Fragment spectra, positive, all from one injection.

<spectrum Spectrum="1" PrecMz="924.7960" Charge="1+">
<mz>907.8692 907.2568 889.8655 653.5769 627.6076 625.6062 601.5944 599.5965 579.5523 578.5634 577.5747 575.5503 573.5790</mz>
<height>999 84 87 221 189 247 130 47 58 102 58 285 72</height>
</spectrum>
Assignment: Ion formula probably C59H106NO6+. A better scan would help confirm this. Observed at 27.5 min.

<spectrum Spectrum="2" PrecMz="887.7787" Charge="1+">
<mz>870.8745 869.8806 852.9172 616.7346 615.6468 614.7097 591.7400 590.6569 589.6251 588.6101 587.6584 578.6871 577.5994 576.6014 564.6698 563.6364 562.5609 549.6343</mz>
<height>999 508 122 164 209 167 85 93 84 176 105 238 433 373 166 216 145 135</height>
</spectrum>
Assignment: Ion formula probably C55H103N2O6+. This ion alone may not settle the call. Observed at 27.4 min.

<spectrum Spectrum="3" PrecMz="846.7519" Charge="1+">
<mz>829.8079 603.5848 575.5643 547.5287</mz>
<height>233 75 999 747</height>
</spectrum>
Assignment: Ion formula probably C53H100NO6+. A better scan would help confirm this. Observed at 27.2 min.

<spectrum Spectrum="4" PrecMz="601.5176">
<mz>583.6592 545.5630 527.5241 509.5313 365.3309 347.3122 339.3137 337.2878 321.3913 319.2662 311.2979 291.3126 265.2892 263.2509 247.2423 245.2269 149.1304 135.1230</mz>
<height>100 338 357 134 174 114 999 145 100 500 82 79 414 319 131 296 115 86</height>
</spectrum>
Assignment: Ion formula probably C39H69O4+. Some main peaks are unassigned, so the spectrum may be mixed. Observed at 27.9 min.

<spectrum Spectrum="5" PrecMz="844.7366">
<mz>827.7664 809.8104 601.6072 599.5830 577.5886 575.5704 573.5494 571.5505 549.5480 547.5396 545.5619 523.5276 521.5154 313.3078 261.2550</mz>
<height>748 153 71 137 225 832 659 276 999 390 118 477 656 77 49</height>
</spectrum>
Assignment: Ion formula probably C53H98NO6+. Observed at 27.2 min.

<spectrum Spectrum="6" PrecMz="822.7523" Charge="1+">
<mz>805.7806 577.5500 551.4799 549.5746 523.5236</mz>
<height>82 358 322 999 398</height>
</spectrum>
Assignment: Ion formula probably C51H100NO6+. Some main peaks are unassigned, so the spectrum may be mixed. Observed at 27.7 min.

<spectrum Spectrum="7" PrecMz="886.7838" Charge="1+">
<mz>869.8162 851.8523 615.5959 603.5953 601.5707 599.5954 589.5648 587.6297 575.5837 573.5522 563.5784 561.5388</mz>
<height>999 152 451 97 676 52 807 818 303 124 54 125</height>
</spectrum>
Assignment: Ion formula C56H104NO6+; adduct and structure open. A better scan would help confirm this. Observed at 27.6 min.

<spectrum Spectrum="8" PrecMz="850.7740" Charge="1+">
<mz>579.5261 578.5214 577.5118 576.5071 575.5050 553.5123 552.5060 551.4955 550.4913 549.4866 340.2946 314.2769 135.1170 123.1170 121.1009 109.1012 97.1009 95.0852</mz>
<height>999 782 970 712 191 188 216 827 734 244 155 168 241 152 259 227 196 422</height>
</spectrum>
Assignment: Ion formula probably C53H102NO6+. The selected precursor is its M+2 isotope peak. Observed at 27.9 min.

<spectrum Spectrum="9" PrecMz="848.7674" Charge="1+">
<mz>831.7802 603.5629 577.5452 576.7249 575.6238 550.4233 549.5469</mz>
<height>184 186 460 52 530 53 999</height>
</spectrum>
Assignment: Ion formula probably C53H102NO6+. Observed at 27.7 min.

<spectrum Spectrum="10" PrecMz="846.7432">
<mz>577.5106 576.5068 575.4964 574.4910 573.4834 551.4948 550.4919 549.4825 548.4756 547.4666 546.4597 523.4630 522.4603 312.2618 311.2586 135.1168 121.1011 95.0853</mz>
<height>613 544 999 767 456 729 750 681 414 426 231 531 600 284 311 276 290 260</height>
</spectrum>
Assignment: Ion formula probably C53H98NO6+. The selected precursor is its M+2 isotope peak. Observed at 27.1 min.

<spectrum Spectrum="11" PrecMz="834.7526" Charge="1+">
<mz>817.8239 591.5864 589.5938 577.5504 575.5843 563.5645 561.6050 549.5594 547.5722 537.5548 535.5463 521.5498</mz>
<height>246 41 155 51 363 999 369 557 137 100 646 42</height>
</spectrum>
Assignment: Ion formula probably C52H100NO6+. Observed at 27.5 min.
Assigned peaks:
  589.5938: C40H77O2+
  549.5594: C37H73O2+
  535.5463: C36H71O2+

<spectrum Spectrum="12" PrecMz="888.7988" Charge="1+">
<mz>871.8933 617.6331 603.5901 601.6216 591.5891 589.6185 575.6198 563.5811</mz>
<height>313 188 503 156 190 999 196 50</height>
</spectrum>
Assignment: Ion formula C56H106NO6+; adduct and structure open. A better scan would help confirm this. Observed at 27.9 min.

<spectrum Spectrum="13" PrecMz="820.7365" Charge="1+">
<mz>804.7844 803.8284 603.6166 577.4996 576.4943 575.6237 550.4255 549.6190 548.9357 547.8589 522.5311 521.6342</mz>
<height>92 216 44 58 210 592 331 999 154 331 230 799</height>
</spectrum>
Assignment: Ion formula probably C51H98NO6+. A better scan would help confirm this. Observed at 27.2 min.

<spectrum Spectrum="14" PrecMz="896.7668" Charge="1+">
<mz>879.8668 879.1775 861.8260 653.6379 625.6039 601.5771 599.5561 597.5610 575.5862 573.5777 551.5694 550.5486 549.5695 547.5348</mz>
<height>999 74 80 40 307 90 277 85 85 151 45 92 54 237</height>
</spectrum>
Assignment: Ion formula probably C57H102NO6+. Some main peaks are unassigned, so the spectrum may be mixed. Observed at 27.1 min.

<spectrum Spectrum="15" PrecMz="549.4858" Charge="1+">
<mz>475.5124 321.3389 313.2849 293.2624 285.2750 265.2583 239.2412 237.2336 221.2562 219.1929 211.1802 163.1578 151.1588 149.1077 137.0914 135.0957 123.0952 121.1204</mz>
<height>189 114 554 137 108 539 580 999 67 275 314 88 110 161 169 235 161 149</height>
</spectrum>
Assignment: Ion formula C35H65O4+; adduct and structure open. A better scan would help confirm this. Some main peaks are unassigned, so the spectrum may be mixed. Observed at 27.7 min.

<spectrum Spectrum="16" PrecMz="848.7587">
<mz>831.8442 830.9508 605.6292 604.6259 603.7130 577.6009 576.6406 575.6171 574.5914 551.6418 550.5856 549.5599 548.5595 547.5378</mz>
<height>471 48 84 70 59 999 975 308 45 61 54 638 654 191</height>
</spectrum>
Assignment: Ion formula C53H100NO6+; adduct and structure open. The selected precursor is its M+2 isotope peak. Observed at 27.3 min.

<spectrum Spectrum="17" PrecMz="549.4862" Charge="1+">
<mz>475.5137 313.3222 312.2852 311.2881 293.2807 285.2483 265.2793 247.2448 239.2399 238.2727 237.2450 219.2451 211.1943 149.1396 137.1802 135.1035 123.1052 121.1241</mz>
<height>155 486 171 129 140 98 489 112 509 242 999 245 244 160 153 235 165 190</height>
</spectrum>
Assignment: Ion formula C35H65O4+; adduct and structure open. A better scan would help confirm this. Some main peaks are unassigned, so the spectrum may be mixed. Observed at 27.3 min.

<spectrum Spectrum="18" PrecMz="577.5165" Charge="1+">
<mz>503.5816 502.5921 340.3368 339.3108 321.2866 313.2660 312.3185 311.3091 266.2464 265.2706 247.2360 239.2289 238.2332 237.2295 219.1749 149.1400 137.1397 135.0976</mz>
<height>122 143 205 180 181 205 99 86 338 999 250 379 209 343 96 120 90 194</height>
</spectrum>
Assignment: Ion formula C37H69O4+; adduct and structure open. A better scan would help confirm this. Observed at 27.8 min.

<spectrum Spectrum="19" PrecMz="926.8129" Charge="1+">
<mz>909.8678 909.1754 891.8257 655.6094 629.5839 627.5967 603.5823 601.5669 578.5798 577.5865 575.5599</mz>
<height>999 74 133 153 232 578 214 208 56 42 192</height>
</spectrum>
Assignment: Ion formula C59H108NO6+; adduct and structure open. A better scan would help confirm this. Observed at 27.9 min.

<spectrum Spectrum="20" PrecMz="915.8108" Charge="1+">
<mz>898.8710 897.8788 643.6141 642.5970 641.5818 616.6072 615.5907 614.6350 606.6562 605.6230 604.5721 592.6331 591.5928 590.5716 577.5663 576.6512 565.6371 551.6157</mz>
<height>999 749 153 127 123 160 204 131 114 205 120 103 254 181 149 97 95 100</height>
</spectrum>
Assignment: Ion formula probably C57H107N2O6+. This ion alone may not settle the call. Observed at 27.8 min.

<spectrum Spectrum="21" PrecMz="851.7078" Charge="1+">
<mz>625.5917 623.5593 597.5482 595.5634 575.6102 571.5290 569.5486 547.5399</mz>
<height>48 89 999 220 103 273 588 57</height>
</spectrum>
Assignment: Ion formula C53H96NaO6+; adduct and structure open. A better scan would help confirm this. Observed at 27.3 min.

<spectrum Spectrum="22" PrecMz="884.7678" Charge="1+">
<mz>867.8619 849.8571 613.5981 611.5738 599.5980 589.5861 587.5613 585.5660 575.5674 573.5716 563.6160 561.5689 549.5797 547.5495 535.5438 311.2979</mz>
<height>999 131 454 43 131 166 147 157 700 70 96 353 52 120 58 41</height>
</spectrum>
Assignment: Ion formula probably C56H102NO6+. Observed at 27.4 min.

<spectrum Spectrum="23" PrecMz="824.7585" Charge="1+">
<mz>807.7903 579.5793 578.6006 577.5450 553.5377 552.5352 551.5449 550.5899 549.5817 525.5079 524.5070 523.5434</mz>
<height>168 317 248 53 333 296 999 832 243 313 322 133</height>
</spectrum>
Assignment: Ion formula probably C51H100NO6+. The selected precursor is its M+2 isotope peak. Observed at 27.8 min.

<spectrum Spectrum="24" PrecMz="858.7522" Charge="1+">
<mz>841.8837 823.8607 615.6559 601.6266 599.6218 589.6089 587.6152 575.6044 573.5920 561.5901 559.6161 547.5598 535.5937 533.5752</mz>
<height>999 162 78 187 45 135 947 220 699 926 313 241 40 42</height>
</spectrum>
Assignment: Ion formula probably C54H100NO6+. Observed at 27.1 min.

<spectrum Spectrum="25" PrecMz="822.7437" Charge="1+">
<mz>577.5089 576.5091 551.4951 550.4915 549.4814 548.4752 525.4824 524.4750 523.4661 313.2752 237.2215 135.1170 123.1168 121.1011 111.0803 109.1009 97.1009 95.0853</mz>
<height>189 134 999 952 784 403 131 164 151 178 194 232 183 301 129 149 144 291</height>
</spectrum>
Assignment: Ion formula probably C51H98NO6+. The selected precursor is its M+2 isotope peak. Observed at 27.4 min.

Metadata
Sample origin: Homo sapiens
Acquired on: LTQ Orbitrap Velos
Preparation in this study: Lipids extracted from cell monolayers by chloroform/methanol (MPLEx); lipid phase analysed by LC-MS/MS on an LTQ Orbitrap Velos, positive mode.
Material: hepatocarcinoma cell line cells
Time: 48 h
Treatment: mock infection (no virus)
Extract: chloroform/methanol lipid phase (MPLEx)
Method: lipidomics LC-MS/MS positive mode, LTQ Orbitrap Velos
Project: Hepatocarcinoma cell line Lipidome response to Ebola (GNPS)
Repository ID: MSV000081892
